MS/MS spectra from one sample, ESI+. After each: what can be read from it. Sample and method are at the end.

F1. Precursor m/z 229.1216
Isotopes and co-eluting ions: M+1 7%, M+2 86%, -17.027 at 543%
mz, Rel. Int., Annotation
104.1074, 29, C5H14NO+ (C2H7NO3S lost)
184.0638, 100, C5H14NO4S+ (C2H7N lost)
212.1638, 2, 
216.1559, 3, 
Annotation: Ion C7H21N2O4S+, likely [M+NH4]+ of C7H17NO4S; structure open. Likely class: Organic sulfonic acids and derivatives. This ion alone may not settle the call. Observed at 7.1 min. Collision energy 35.

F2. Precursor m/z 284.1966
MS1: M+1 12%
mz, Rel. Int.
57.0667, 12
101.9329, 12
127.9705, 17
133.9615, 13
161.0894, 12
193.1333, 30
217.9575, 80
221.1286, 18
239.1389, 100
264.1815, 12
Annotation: The ion is C14H26N3O3+. A better scan would help confirm this. Observed at 7.1 min. Collision energy 35.

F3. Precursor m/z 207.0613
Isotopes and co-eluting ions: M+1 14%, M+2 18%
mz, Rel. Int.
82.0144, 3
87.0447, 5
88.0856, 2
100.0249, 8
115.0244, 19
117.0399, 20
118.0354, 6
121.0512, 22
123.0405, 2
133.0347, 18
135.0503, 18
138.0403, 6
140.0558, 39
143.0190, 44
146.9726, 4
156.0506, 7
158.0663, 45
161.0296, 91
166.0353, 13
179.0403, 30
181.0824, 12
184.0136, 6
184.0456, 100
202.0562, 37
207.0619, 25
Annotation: Reads as magnesium adduct ion (MgC8H11N2O3+). Observed at 7.0 min. Collision energy 35.

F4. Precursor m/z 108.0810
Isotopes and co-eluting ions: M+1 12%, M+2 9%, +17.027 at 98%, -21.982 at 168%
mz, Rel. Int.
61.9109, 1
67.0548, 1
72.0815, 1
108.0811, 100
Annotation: Best ion formula, uncertain: C7H10N+. Observed at 7.2 min. Collision energy 35.

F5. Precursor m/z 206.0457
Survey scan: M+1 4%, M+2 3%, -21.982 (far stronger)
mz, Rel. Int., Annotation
64.0164, 1, 
67.0161, 1, 
73.9039, 1, 
86.0970, 12, C5H12N+ (HNaO4S lost)
87.0446, 1, 
96.1145, 1, 
116.0531, 2, 
120.9725, 1, 
126.0890, 3, C5H13NNaO+ from *OCC[N+](C)(C)C
146.9722, 30, C2H4NaO4S+ (C3H9N lost)
164.9825, 2, 
165.0013, 1, 
183.0115, 12, 
187.9988, 2, 
191.1427, 1, 
201.0222, 1, 
206.0457, 100, C5H13NNaO4S+ (precursor)
Annotation: Likely choline sulfate, C[N+](C)(C)CCOS(=O)(=O)[O-] (C5H13NO4S, [M+Na]+). Likely class: Organic sulfuric acids and derivatives. Observed at 7.1 min. Collision energy 35.
Chance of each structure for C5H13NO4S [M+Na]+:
- choline sulfate, C[N+](C)(C)CCOS(=O)(=O)[O-]: 0.77
- not listed: 0.23

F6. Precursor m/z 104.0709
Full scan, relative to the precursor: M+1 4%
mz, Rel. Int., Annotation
55.9968, 5, 
56.0504, 5, C3H6N+ (CH4O2 lost)
57.0342, 25, C3H5O+ (CH5NO lost)
58.0659, 15, C3H8N+ (CH2O2 lost)
60.0816, 59, C3H10N+ (CO2 lost)
61.0113, 13, 
86.0606, 100, C4H8NO+ (H2O lost)
89.0528, 5, 
104.0711, 65, C4H10NO2+ (precursor)
Annotation: Likely 3-aminoisobutanoic acid, CC(CN)C(=O)O (C4H9NO2, [M+H]+). Observed at 7.1 min. Collision energy 35.
Chance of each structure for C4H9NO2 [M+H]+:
- 3-aminoisobutanoic acid, CC(CN)C(=O)O: 0.76
- not listed: 0.24

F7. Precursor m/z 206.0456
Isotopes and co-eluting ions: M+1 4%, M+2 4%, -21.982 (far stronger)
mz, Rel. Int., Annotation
64.0164, 1, 
67.0161, 1, 
86.0970, 14, C5H12N+ (HNaO4S lost)
87.0331, 1, 
126.0891, 3, C5H13NNaO+ from *OCC[N+](C)(C)C
146.9722, 33, C2H4NaO4S+ (C3H9N lost)
164.9826, 2, 
183.0115, 2, 
187.9987, 1, 
206.0457, 100, C5H13NNaO4S+ (precursor)
Annotation: Likely choline sulfate, C[N+](C)(C)CCOS(=O)(=O)[O-] (C5H13NO4S, [M+Na]+). Likely class: Organic sulfuric acids and derivatives. Observed at 7.2 min. Collision energy 35.
Chance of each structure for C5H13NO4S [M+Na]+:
- choline sulfate, C[N+](C)(C)CCOS(=O)(=O)[O-]: 0.80
- not listed: 0.20

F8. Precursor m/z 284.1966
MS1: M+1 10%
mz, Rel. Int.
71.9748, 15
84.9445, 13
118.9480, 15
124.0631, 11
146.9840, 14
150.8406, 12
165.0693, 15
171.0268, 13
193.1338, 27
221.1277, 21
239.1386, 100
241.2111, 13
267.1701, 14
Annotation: Losses from the precursor: NH3 to 267.1701, C2H7N to 239.1386, C3H9NO2 to 193.1338. No confident formula. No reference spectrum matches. Observed at 7.3 min. Collision energy 35.

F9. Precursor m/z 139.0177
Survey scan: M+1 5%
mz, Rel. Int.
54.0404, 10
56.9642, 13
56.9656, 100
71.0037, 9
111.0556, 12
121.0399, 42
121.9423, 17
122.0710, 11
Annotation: Reads as calcium adduct ion (CaC4H7N2O+). A better scan would help confirm this. Observed at 7.2 min. Collision energy 35.

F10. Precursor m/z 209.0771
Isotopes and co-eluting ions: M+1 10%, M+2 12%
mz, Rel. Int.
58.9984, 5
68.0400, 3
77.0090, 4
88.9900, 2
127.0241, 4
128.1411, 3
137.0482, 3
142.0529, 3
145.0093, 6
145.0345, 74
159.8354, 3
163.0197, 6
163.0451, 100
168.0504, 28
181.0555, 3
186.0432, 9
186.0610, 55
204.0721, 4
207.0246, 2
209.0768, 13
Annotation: Reads as magnesium adduct ion (MgC8H13N2O3+). Observed at 7.2 min. Collision energy 35.

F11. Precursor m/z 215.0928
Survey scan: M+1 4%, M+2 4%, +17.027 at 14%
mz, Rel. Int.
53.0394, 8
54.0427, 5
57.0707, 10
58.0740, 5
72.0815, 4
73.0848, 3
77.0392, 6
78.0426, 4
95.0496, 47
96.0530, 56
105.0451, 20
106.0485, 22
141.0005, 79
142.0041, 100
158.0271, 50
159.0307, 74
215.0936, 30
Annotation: Losses from the precursor: C4H8 to 159.0307. Small ions: 105.0451 C6H5N2+, 95.0496 C6H7O+, 77.0392 C6H5+. No confident formula. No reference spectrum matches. Observed at 7.2 min. Collision energy 35.

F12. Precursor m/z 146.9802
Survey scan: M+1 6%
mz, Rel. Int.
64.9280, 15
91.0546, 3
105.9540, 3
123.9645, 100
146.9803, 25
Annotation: Reads as magnesium adduct ion (MgC2H4N2O2Cl+). Observed at 7.1 min. Collision energy 35.

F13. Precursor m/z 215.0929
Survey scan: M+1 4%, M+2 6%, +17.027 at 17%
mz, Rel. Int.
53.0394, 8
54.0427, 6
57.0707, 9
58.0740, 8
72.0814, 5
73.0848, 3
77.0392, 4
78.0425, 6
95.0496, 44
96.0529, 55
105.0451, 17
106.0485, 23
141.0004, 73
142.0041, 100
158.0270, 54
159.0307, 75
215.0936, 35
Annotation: Losses from the precursor: C4H8 to 159.0307. Small ions: 105.0451 C6H5N2+, 95.0496 C6H7O+. No confident formula. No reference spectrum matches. Observed at 7.0 min. Collision energy 35.

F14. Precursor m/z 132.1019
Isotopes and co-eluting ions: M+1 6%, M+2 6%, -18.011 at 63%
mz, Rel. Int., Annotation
69.0706, 9, C5H9+ (CH5NO2 lost)
86.0970, 100, C5H12N+ (CH2O2 lost)
132.1019, 8, C6H14NO2+ (precursor)
Annotation: Tentatively Isoleucine, CCC(C)C(N)C(=O)O or a related isomer (C6H13NO2, [M+H]+). Likely class: Carboxylic acids and derivatives. Observed at 7.2 min. Collision energy 35.
Chance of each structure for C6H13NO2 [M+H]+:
- Isoleucine, CCC(C)C(N)C(=O)O: 0.53
- Leucine, CC(C)CC(N)C(=O)O: 0.09
- Norleucine, CCCCC(N)C(=O)O: 0.03
- not listed: 0.35

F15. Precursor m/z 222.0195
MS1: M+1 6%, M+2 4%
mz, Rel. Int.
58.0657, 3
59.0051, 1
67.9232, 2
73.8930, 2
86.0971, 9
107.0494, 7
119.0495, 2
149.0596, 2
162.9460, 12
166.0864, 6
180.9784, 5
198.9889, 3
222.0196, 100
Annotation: The ion is C5H13KNO4S+. This ion alone may not settle the call. Observed at 7.1 min. Collision energy 35.

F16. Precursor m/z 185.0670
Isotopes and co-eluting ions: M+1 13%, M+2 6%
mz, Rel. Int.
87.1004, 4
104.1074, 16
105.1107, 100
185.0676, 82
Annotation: The ion is C5H14NO4S+. What was isolated is the M+1 isotope of that ion. Observed at 7.1 min. Collision energy 35.

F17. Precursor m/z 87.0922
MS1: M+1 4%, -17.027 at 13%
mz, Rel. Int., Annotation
53.0393, 3, 
58.0659, 3, 
70.0658, 100, C4H8N+ (NH3 lost)
87.0922, 23, C4H11N2+ (precursor)
Annotation: Ion C4H11N2+, likely [M+H]+ of C4H10N2; structure open. Observed at 7.2 min. Collision energy 35.
Chance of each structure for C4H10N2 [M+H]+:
- 2-methylprop-1-ene-1,1-diamine, CC(C)=C(N)N: 0.11
- 1-imino-2-methylpropan-2-amine, CC(C)(N)C=N: 0.04
- but-3-ene-1,1-diamine, C=CCC(N)N: 0.04
- 2-(methylideneamino)propan-2-amine, C=NC(C)(C)N: 0.04
- pyrrolidin-3-amine, NC1CCNC1: 0.03
- not listed: 0.74

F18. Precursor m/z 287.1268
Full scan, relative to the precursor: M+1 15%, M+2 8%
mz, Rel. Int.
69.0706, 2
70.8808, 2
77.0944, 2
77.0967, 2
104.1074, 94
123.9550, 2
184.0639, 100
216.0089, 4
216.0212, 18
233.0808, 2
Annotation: Small ions: 104.1074 C5H14NO+. Possible markers: 104.1074 (choline). Ranked ion formulas (unconfirmed): C12H20ClN4O2+, score 0.15. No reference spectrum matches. Observed at 7.1 min. Collision energy 35.

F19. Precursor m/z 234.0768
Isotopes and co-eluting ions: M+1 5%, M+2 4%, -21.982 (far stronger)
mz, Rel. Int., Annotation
112.0736, 17, C4H11NNaO+ (C3H6O3S lost)
144.9930, 78, C3H6NaO3S+ (C4H11NO lost)
160.0452, 2, 
163.0035, 3, C3H8NaO4S+ (C4H9N lost)
178.1227, 6, 
186.0194, 3, 
187.8828, 10, 
210.8986, 6, 
211.0561, 2, 
218.1535, 2, 
234.0769, 100, C7H17NNaO4S+ (precursor)
Annotation: Tentatively C[N+](C)(CCO)CCCS(=O)(=O)[O-] (C7H17NO4S, [M+Na]+). Likely class: Organic sulfonic acids and derivatives. Observed at 7.0 min. Collision energy 35.
Chance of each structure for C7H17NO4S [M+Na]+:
- C[N+](C)(CCO)CCCS(=O)(=O)[O-]: 0.54
- not listed: 0.46

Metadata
Mass spectrometer: Q Exactive
Method: HILIC positive mode DDA
Run type: standard
Material: standard mix of compounds in water
This injection: chromatography: HILIC; SeQuant ZIC- pHILIC (150 x 2.1mm,5um); sample source: Standards
Project: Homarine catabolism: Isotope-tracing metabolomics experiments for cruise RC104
